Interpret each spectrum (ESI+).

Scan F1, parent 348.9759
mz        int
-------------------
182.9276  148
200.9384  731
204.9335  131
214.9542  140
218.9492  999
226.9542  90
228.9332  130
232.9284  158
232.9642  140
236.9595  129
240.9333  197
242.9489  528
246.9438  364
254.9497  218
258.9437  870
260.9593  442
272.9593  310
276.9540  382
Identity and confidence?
Likely inorganic or metal-containing ion. Confidence 0.80. Retention 0.3 min.

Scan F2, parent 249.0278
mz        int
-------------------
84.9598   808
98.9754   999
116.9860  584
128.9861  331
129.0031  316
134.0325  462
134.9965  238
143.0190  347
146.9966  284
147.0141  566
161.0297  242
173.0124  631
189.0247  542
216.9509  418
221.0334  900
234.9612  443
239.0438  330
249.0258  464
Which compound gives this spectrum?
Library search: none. No formula scored well. Precursor loses CO to 221.0334, C5H8O4 to 116.9860. Retention 0.3 min.

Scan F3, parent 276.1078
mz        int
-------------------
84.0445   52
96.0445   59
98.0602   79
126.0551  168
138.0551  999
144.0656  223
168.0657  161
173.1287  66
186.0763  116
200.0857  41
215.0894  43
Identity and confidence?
Likely N-Acetylmuramic Acid, CC(=O)NC1C(O)OC(CO)C(O)C1OC(C)C(=O)O (C11H19NO8, [M+H-H2O]+). Likely class: Organooxygen compounds. Confidence 0.76. Retention 0.5 min.
Annotated peaks: 84.0445 C4H6NO+ | 96.0445 C5H6NO+ | 98.0602 C5H8NO+ | 126.0551 C6H8NO2+ | 138.0551 C7H8NO2+ | 144.0656 C6H10NO3+ | 168.0657 C8H10NO3+ | 186.0763 C8H12NO4+
Ranked candidates: N-Acetylmuramic Acid, CC(=O)NC1C(O)OC(CO)C(O)C1OC(C)C(=O)O as [M+H-H2O]+: 76% | CC(O)=NC1C2OCC(O2)C(O)C1OC(C)C(=O)O as [M+H]+: 13% | other: 11%

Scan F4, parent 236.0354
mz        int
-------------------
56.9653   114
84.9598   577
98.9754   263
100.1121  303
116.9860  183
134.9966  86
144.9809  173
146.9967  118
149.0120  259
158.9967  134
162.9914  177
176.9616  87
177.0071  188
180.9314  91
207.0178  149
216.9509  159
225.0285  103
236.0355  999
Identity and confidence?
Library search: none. No formula scored well. Precursor loses C3H9N to 176.9616. Retention 0.3 min.

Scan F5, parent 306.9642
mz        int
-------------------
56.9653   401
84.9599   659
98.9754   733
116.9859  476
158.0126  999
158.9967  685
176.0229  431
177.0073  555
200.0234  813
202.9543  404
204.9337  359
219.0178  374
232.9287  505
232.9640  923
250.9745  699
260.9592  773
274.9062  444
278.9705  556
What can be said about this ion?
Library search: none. No formula scored well. Precursor loses CO to 278.9705, CH2O2 to 260.9592, C2H2O3 to 232.9640. Retention 0.3 min.

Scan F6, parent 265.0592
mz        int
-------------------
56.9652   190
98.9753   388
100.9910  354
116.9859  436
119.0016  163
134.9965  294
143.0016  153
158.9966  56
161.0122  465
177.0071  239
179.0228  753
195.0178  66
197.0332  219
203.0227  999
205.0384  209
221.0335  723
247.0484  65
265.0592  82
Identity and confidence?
Reads as calcium adduct ion (CaC8H17O7+). Confidence 0.67. Retention 0.4 min.

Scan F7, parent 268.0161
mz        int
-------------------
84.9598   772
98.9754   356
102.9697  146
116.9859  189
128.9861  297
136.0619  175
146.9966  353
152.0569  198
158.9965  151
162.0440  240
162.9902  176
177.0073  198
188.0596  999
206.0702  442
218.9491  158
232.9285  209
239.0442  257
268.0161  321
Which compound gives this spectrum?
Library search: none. No formula scored well. Precursor loses SO3 to 188.0596. Retention 0.3 min.

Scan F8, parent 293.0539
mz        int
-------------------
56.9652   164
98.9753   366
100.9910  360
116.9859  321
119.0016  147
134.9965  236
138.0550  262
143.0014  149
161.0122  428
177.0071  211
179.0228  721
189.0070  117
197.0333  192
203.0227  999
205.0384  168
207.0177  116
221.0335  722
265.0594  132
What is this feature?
Reads as calcium adduct ion (CaC9H17O8+). Confidence 0.77. Retention 0.4 min.

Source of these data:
Source given for the study: environmental samples
Acquired on: Q Exactive
Study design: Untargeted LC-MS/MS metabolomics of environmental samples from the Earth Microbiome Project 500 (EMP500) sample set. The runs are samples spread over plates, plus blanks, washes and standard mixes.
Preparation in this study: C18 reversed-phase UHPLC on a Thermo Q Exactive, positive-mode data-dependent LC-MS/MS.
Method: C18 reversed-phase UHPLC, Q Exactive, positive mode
Project: EMP 500 Metabolomics
Keywords: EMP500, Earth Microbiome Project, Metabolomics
